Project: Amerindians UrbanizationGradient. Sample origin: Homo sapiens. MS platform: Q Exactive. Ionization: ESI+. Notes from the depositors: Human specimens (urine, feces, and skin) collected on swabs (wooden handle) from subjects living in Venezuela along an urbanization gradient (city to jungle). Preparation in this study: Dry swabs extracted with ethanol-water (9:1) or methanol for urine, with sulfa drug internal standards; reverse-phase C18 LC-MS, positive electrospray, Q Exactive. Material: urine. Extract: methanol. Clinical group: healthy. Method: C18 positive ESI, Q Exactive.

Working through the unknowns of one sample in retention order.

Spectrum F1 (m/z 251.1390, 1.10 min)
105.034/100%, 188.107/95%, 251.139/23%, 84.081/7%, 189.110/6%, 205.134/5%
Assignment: Likely 2-amino-6-(phenylformamido)hexanoic acid, NC(CCCCNC(=O)c1ccccc1)C(=O)O (C13H18N2O3, [M+H]+). Estimated probability 0.75.
Possible structures for C13H18N2O3 [M+H]+ (probability): 2-amino-6-(phenylformamido)hexanoic acid, NC(CCCCNC(=O)c1ccccc1)C(=O)O, p=75% | other, p=25%
Assigned peaks: 251.139 = C13H19N2O3+ precursor | 205.134 = C12H17N2O+ loss of CH2O2 | 188.107 = C12H14NO+ loss of CH5NO2 | 105.034 = C7H5O+ benzoyl | 84.081 = C5H10N+ loss of C8H9NO3

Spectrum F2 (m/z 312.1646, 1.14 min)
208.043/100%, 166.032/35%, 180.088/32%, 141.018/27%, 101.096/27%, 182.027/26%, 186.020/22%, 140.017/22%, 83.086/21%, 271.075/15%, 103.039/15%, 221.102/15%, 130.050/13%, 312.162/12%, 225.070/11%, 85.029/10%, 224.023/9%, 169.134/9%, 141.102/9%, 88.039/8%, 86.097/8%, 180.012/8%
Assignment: Neutral losses: C3H9NO2 to 221.102. By mass alone: 130.050 C5H8NO3+, 103.039 C4H7O3+, 101.096 C6H13O+, 88.039 C3H6NO2+, 86.097 C5H12N+, 85.029 C4H5O2+, 83.086 C6H11+. No confident formula. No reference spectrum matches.

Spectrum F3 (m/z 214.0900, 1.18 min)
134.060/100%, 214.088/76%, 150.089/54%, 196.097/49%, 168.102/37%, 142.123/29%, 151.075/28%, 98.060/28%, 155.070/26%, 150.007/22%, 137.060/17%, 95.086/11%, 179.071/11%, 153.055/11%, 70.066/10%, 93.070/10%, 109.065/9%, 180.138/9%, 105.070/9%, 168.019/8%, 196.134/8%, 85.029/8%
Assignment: By mass alone: 142.123 C8H16NO+, 109.065 C7H9O+, 105.070 C8H9+, 98.060 C5H8NO+, 95.086 C7H11+, 93.070 C7H9+, 85.029 C4H5O2+, 70.066 C4H8N+. No confident formula. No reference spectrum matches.

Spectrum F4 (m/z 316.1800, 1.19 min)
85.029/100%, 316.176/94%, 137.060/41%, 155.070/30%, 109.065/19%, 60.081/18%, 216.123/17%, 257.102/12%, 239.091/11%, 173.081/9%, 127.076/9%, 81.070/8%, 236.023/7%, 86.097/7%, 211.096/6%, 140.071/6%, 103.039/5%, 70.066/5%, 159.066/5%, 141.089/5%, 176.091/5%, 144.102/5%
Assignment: By mass alone: 140.071 C7H10NO2+, 127.076 C7H11O2+, 109.065 C7H9O+, 103.039 C4H7O3+, 86.097 C5H12N+, 85.029 C4H5O2+, 81.070 C6H9+, 70.066 C4H8N+, 60.081 C3H10N+. Possible markers: 85.029 (the acylcarnitine marker). No confident formula. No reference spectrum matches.

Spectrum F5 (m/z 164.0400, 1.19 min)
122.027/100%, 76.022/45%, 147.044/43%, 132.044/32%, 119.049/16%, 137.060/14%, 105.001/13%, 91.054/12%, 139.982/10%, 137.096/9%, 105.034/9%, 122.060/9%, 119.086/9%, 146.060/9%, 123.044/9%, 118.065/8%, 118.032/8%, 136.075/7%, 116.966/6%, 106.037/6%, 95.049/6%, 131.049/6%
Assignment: By mass alone: 118.065 C8H8N+, 91.054 C7H7+. No confident formula. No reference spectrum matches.

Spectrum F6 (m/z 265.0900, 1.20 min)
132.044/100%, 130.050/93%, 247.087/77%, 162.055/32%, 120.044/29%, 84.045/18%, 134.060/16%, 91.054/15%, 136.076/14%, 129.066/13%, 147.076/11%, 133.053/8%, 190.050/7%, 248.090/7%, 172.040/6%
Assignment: By mass alone: 147.076 C5H11N2O3+, 130.050 C5H8NO3+, 129.066 C5H9N2O2+, 91.054 C7H7+, 84.045 C4H6NO+. Possible markers: 84.045 (glutamate or glutamine fragment). No confident formula. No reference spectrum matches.

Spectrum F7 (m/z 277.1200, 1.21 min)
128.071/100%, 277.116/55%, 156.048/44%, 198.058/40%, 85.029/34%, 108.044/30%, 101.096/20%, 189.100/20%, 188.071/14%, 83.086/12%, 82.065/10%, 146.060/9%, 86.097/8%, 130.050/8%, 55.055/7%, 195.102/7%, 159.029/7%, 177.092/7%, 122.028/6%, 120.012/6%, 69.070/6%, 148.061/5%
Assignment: By mass alone: 130.050 C5H8NO3+, 128.071 C6H10NO2+, 108.044 C6H6NO+, 101.096 C6H13O+, 86.097 C5H12N+, 85.029 C4H5O2+, 83.086 C6H11+, 82.065 C5H8N+, 69.070 C5H9+, 55.055 C4H7+. No confident formula. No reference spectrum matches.

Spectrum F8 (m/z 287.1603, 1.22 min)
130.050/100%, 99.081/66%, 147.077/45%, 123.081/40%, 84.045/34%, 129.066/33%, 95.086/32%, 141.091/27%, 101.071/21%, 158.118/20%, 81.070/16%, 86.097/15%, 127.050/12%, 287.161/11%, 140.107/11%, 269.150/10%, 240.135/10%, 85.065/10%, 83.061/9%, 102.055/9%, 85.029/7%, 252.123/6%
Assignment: Likely formula C13H22N2O5 ([M+H]+, ion C13H23N2O5+). Class: Carboxylic acids and derivatives. Estimated probability 0.82.
Assigned peaks: 287.161 = C13H23N2O5+ precursor | 269.150 = C13H21N2O4+ loss of H2O | 252.123 = C13H18NO4+ loss of H2O + NH3 | 158.118 = C8H16NO2+ loss of C5H7NO3 | 147.077 = C5H11N2O3+ loss of C8H12O2 | 141.091 = C8H13O2+ loss of C5H10N2O3 | 140.107 = C8H14NO+ loss of C5H9NO4 | 130.050 = C5H8NO3+ loss of C8H15NO2 | 129.066 = C5H9N2O2+ loss of C8H14O3 | 127.050 = C5H7N2O2+ loss of C8H16O3 | 123.081 = C8H11O+ loss of C5H12N2O4 | 102.055 = C4H8NO2+ loss of C9H15NO3 | 101.071 = C4H9N2O+ loss of C9H14O4 | 99.081 = C6H11O+ loss of C7H12N2O4 | 95.086 = C7H11+ loss of C6H12N2O5 | 86.097 = C5H12N+ | 85.065 = C5H9O+ | 85.029 = C4H5O2+ | 84.045 = C4H6NO+ | 83.061 = C4H7N2+ | 81.070 = C6H9+

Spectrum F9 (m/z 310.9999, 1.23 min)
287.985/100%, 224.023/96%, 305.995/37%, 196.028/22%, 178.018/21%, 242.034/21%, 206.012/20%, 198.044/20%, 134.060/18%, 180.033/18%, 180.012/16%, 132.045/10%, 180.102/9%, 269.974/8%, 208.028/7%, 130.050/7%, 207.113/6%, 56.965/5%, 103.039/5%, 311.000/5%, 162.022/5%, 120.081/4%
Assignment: By mass alone: 103.039 C4H7O3+. No confident formula. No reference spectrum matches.

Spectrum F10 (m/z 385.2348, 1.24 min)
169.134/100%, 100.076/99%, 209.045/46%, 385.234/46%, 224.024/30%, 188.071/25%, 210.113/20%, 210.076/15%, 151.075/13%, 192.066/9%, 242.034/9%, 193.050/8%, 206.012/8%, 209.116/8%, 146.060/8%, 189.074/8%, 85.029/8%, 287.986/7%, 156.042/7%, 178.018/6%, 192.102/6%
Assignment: By mass alone: 169.134 C9H17N2O+, 100.076 C5H10NO+, 85.029 C4H5O2+. No confident formula. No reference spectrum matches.

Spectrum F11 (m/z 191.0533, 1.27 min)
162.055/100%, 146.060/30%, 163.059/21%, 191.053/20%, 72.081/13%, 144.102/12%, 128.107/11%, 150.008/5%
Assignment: Likely formula C10H7NO3 ([M+H]+, ion C10H8NO3+). The selected precursor is its M+1 isotope peak. Estimated probability 0.91.

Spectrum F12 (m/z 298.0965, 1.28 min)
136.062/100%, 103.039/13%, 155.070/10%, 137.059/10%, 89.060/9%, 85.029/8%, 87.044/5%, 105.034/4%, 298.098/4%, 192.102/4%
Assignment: Likely 5'-methylthioadenosine, CSCC1OC(n2cnc3c(N)ncnc32)C(O)C1O (C11H15N5O3S, [M+H]+). Class: 5'-deoxyribonucleosides. Estimated probability 0.87.
Possible structures for C11H15N5O3S [M+H]+ (probability): 5'-methylthioadenosine, CSCC1OC(n2cnc3c(N)ncnc32)C(O)C1O, p=87% | other, p=13%
Assigned peaks: 298.098 = C11H16N5O3S+ precursor | 155.070 = C8H11O3+ loss of C3H5N5S | 137.059 = C8H9O2+ loss of C3H7N5OS | 136.062 = C5H6N5+ protonated adenine | 105.034 = C7H5O+ loss of C4H11N5O2S | 103.039 = C4H7O3+ loss of C7H9N5S | 87.044 = C4H7O2+ | 85.029 = C4H5O2+

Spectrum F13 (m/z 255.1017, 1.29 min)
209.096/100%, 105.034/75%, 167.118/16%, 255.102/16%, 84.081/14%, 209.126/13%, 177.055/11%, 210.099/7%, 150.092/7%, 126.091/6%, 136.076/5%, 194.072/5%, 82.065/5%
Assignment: Neutral losses: CH2O2 to 209.096, C6H6 to 177.055. By mass alone: 167.118 C9H15N2O+, 150.092 C9H12NO+, 126.091 C7H12NO+, 84.081 C5H10N+. No confident formula. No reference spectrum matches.

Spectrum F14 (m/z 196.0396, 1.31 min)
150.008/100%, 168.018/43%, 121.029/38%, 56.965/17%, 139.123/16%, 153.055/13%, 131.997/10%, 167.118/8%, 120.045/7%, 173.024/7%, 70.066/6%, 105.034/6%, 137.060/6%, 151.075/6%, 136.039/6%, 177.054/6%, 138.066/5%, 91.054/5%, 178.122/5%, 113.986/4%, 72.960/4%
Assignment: Probably not a sample metabolite as such: calcium adduct ion, CaC6H10N3O2+. Estimated probability 0.53.

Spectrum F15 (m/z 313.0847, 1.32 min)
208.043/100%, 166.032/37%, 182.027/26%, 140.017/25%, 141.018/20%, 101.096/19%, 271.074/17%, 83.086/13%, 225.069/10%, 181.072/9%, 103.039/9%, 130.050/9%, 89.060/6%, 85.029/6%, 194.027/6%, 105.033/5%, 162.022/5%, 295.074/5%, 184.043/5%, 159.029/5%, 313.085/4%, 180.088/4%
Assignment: Likely Acetaminophen mercapturate, CC(=O)Nc1ccc(O)c(SCC(NC(C)=O)C(=O)O)c1 (C13H16N2O5S, [M+H]+). Class: Carboxylic acids and derivatives. Estimated probability 0.72.
Possible structures for C13H16N2O5S [M+H]+ (probability): Acetaminophen mercapturate, CC(=O)Nc1ccc(O)c(SCC(NC(C)=O)C(=O)O)c1, p=72% | other, p=28%
Assigned peaks: 313.085 = C13H17N2O5S+ precursor | 295.074 = C13H15N2O4S+ loss of H2O | 271.074 = C11H15N2O4S+ loss of C2H2O | 225.069 = C10H13N2O2S+ loss of C3H4O3 | 208.043 = C10H10NO2S+ loss of C3H7NO3 | 194.027 = C9H8NO2S+ loss of C4H9NO3 | 184.043 = C8H10NO2S+ (*Sc1cc(NC(C)=O)ccc1O) | 182.027 = C8H8NO2S+ (*Sc1cc(NC(C)=O)ccc1O) | 166.032 = C8H8NOS+ loss of C5H9NO4 | 162.022 = C5H8NO3S+ (*SCC(NC(C)=O)C(=O)O) | 159.029 = C6H7O5+ loss of C7H10N2S | 141.018 = C6H5O4+ loss of C7H12N2OS | 140.017 = C6H6NOS+ loss of C7H11NO4 | 130.050 = C5H8NO3+ (*CC(NC(C)=O)C(=O)O) | 105.033 = C7H5O+ | 103.039 = C4H7O3+ | 101.096 = C6H13O+ | 89.060 = C4H9O2+ | 85.029 = C4H5O2+ | 83.086 = C6H11+

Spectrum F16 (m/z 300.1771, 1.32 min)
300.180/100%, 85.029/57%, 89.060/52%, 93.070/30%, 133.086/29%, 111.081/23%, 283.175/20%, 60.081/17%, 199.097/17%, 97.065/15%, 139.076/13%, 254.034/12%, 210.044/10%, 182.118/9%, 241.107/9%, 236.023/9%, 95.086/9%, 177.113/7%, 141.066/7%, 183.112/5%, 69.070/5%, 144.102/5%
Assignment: By mass alone: 144.102 C7H14NO2+, 133.086 C6H13O3+, 97.065 C6H9O+, 95.086 C7H11+, 93.070 C7H9+, 89.060 C4H9O2+, 85.029 C4H5O2+, 69.070 C5H9+, 60.081 C3H10N+. Possible markers: 133.086 (polyethylene glycol unit), 89.060 (polyethylene glycol unit), 85.029 (the acylcarnitine marker). No confident formula. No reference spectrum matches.

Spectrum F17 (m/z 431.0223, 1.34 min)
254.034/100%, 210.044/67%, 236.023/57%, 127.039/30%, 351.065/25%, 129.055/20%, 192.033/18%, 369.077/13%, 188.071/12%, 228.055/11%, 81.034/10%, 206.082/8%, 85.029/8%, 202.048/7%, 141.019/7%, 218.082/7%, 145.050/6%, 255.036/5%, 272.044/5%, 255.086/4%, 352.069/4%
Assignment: Neutral losses: SO3 to 351.065. By mass alone: 141.019 C6H5O4+, 129.055 C6H9O3+, 127.039 C6H7O3+, 85.029 C4H5O2+, 81.034 C5H5O+. Tentative formulas, best first: C15H15N2O9S2+ (score 0.48, explains 96%). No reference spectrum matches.

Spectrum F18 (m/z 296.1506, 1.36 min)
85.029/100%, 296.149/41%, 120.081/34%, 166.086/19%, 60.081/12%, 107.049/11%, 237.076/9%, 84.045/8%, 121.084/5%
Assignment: Likely formula C15H21NO5 ([M+H]+, ion C15H22NO5+). Estimated probability 0.76.
Possible structures for C15H21NO5 [M+H]+ (probability): 4-hydroxyphenylacetoylcarnitine, C[N+](C)(C)CC(CC(=O)[O-])OC(=O)Cc1ccc(O)cc1, p=25% | C[N+](C)(C)CC(CC(=O)[O-])OC(=O)Cc1cccc(O)c1 (in silico), p=3% | other, p=72%
Assigned peaks: 296.149 = C15H22NO5+ precursor | 237.076 = C12H13O5+ loss of C3H9N | 166.086 = C9H12NO2+ loss of C6H10O3 | 120.081 = C8H10N+ loss of C7H12O5 | 107.049 = C7H7O+ loss of C8H15NO4 | 85.029 = C4H5O2+ | 84.045 = C4H6NO+ | 60.081 = C3H10N+

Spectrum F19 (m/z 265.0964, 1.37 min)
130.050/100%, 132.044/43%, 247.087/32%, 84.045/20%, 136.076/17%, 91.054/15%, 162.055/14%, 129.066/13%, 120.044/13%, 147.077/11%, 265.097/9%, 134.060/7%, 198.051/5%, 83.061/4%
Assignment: Likely formula C16H12N2O2 ([M+H]+, ion C16H13N2O2+).

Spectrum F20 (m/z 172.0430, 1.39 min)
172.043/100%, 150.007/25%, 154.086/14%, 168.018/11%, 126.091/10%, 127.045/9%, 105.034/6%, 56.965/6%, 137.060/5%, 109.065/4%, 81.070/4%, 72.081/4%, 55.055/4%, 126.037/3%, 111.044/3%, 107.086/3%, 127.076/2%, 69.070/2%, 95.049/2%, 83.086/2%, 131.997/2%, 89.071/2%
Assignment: Best ion formula, uncertain: C7H10NO2S+. This spectrum alone may not be enough to confirm it.

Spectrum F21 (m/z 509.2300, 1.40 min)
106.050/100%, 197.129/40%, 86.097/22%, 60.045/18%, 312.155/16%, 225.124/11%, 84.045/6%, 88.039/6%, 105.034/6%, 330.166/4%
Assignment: By mass alone: 106.050 C3H8NO3+, 88.039 C3H6NO2+, 86.097 C5H12N+, 84.045 C4H6NO+, 60.045 C2H6NO+. Possible markers: 86.097 (leucine or isoleucine immonium). No confident formula. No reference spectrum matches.

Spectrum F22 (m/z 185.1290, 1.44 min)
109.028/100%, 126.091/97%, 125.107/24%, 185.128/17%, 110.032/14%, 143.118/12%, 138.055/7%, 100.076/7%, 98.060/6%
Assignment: Composition C9H17N2O2+; not identified further. Estimated probability 0.93.
Assigned peaks: 185.128 = C9H17N2O2+ precursor | 143.118 = C7H15N2O+ loss of C2H2O | 126.091 = C7H12NO+ loss of C2H5NO | 125.107 = C7H13N2+ loss of C2H4O2 | 100.076 = C5H10NO+ loss of C4H7NO | 98.060 = C5H8NO+ loss of C4H9NO
